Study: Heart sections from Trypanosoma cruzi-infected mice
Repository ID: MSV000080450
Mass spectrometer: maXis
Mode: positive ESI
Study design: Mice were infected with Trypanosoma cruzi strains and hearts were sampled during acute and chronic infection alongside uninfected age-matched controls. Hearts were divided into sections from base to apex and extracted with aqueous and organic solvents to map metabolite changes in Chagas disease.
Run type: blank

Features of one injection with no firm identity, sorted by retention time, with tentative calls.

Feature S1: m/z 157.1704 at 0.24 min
s [25-100%]: [157.170 [C9H21N2+ (precursor)] 140.143 [C9H18N+ (loss of NH3)]]
m [5-25%]: [84.082 [C5H10N+ (loss of C4H11N)] 90.946 83.089 81.070 [C6H9+ (loss of C3H12N2)] 100.943 97.966 112.052 117.935]
Annotation?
C9H21N2+; most likely C9H20N2 as [M+H]+. No structure assigned. This scan alone may not settle the call.

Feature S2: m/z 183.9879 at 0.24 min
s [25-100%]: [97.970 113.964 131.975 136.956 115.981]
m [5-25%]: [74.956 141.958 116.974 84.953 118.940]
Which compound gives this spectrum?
Reads as inorganic or metal-containing ion.

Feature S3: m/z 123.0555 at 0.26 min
s [25-100%]: [123.055 [C6H7N2O+ (precursor)] 80.049 [C5H6N+ (loss of HNCO)]]
m [5-25%]: [78.034 [C5H4N+ (loss of CH3NO)] 96.045 [C5H6NO+ (loss of HCN)]]
w [0-5%]: [97.048 114.054]
Identity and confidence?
Likely Nicotinamide, NC(=O)c1cccnc1 (C6H6N2O, [M+H]+). Likely class: Pyridines and derivatives.
Chance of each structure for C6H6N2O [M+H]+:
- Nicotinamide, NC(=O)c1cccnc1 0.89
- none of these 0.11

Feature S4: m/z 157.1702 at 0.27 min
s [25-100%]: [157.170 [C9H21N2+ (precursor)] 140.144 [C9H18N+ (loss of NH3)] 84.082 [C5H10N+ (loss of C4H11N)]]
m [5-25%]: [94.067]
w [0-5%]: [104.998 141.144 152.956 81.035 87.993]
Best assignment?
C9H21N2+; most likely C9H20N2 as [M+H]+. No structure assigned. This scan alone may not settle the call.
Chance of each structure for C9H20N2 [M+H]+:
- 4-Amino-2,2,6,6-tetramethylpyridine, CC1(C)CC(N)CC(C)(C)N1 0.15
- none of these 0.85

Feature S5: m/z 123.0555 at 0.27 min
s [25-100%]: [123.056 [C6H7N2O+ (precursor)] 80.050 [C5H6N+ (loss of HNCO)]]
m [5-25%]: [78.033 [C5H4N+ (loss of CH3NO)] 106.030 [C6H4NO+ (loss of NH3)] 96.044 [C5H6NO+ (loss of HCN)]]
w [0-5%]: [95.062 [C5H7N2+ (loss of CO)] 107.039]
Best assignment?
Likely Nicotinamide, NC(=O)c1cccnc1 (C6H6N2O, [M+H]+).
Chance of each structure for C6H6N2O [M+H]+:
- Nicotinamide, NC(=O)c1cccnc1 0.89
- none of these 0.11

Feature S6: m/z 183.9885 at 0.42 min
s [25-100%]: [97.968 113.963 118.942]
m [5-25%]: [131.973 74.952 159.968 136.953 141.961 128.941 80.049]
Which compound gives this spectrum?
Reads as inorganic or metal-containing ion.

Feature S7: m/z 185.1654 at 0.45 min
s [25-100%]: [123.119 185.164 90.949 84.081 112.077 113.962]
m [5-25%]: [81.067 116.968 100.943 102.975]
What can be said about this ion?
Ion formula probably C10H21N2O+. This scan alone may not settle the call.

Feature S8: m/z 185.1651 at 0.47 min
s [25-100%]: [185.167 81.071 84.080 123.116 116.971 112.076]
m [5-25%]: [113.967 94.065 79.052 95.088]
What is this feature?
Ion formula probably C10H21N2O+.

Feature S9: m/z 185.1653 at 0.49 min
s [25-100%]: [81.071 [C6H9+] 123.116 [C9H15+ (loss of CH6N2O)] 112.077 [C6H10NO+ (loss of C4H11N)] 185.166 [C10H21N2O+ (precursor)] 84.081 [C5H10N+] 116.972]
m [5-25%]: [117.981 82.076 97.966 114.968]
What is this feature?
Ion formula probably C10H21N2O+.

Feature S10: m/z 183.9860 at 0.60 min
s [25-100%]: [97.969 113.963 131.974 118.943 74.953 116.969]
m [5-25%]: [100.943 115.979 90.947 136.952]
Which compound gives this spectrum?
Reads as inorganic or metal-containing ion.

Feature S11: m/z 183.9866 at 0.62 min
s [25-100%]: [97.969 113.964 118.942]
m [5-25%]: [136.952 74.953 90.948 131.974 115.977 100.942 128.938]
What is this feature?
Reads as inorganic or metal-containing ion.

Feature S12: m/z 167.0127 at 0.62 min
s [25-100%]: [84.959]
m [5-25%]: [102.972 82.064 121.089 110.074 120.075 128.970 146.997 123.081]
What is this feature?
Reads as inorganic or metal-containing ion. This scan alone may not settle the call.

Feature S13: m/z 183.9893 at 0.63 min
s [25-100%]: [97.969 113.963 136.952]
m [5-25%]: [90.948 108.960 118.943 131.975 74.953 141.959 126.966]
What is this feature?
Reads as inorganic or metal-containing ion.

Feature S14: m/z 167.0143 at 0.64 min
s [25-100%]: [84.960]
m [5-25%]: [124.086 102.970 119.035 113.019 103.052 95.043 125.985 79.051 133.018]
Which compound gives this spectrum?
Reads as calcium adduct ion (CaC5H7N2O2+). This scan alone may not settle the call.

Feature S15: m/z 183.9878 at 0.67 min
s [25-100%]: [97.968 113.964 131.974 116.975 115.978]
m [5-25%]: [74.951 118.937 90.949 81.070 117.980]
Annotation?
Reads as inorganic or metal-containing ion. This scan alone may not settle the call.

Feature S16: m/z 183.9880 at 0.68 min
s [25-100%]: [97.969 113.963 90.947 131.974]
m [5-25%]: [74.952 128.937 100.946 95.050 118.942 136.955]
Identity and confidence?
Reads as inorganic or metal-containing ion.

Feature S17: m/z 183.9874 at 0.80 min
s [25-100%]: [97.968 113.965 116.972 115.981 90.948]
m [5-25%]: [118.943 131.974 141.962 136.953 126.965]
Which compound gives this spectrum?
Reads as inorganic or metal-containing ion. This scan alone may not settle the call.

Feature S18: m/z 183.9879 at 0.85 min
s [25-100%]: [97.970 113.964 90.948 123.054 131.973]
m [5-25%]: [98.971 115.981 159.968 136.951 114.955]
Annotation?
Reads as inorganic or metal-containing ion. This scan alone may not settle the call.

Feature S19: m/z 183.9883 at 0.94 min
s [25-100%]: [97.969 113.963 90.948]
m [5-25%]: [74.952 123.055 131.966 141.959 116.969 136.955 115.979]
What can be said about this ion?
Reads as inorganic or metal-containing ion. This scan alone may not settle the call.

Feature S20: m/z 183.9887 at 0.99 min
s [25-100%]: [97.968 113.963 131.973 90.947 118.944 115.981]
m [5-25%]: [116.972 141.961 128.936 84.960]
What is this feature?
Reads as inorganic or metal-containing ion.

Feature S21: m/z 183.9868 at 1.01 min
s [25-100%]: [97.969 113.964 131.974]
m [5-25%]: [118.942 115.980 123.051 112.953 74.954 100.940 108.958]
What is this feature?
Reads as inorganic or metal-containing ion.

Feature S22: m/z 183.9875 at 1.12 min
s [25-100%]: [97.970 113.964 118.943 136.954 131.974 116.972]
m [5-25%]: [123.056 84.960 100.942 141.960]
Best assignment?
Reads as inorganic or metal-containing ion.

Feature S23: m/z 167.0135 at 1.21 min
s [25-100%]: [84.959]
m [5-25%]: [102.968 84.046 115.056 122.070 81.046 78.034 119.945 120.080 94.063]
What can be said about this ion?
Reads as inorganic or metal-containing ion. This scan alone may not settle the call.

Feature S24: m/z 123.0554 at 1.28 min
s [25-100%]: [123.056 [C6H7N2O+ (precursor)] 80.050 [C5H6N+ (loss of HNCO)]]
m [5-25%]: [96.044 [C5H6NO+ (loss of HCN)] 78.034 [C5H4N+ (loss of CH3NO)]]
Annotation?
Likely Nicotinamide, NC(=O)c1cccnc1 (C6H6N2O, [M+H]+). Likely class: Pyridines and derivatives.
Chance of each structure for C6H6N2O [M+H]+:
- Nicotinamide, NC(=O)c1cccnc1 0.90
- none of these 0.10

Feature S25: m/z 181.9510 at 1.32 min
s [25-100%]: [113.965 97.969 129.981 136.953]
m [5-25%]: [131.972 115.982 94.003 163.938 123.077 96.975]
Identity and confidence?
Reads as inorganic or metal-containing ion. This scan alone may not settle the call.

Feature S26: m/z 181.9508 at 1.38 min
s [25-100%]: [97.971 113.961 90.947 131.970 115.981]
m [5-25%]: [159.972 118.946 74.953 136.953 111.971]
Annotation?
Reads as inorganic or metal-containing ion.

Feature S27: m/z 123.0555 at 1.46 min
s [25-100%]: [123.056 [C6H7N2O+ (precursor)] 80.050 [C5H6N+ (loss of HNCO)]]
m [5-25%]: [78.034 [C5H4N+ (loss of CH3NO)] 96.043 [C5H6NO+ (loss of HCN)]]
w [0-5%]: [106.029 [C6H4NO+ (loss of NH3)]]
Identity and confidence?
Likely Nicotinamide, NC(=O)c1cccnc1 (C6H6N2O, [M+H]+).
Chance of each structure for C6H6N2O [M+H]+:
- Nicotinamide, NC(=O)c1cccnc1 0.90
- none of these 0.10

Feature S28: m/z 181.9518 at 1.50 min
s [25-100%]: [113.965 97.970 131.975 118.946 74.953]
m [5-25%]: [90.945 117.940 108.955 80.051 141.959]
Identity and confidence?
Reads as inorganic or metal-containing ion. This scan alone may not settle the call.

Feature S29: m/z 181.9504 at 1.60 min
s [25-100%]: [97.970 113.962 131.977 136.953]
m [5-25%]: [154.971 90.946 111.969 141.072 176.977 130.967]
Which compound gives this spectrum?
Reads as inorganic or metal-containing ion. This scan alone may not settle the call.

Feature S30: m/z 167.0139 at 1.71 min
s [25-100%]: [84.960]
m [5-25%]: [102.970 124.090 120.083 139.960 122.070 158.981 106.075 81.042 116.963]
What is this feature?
Reads as inorganic or metal-containing ion.
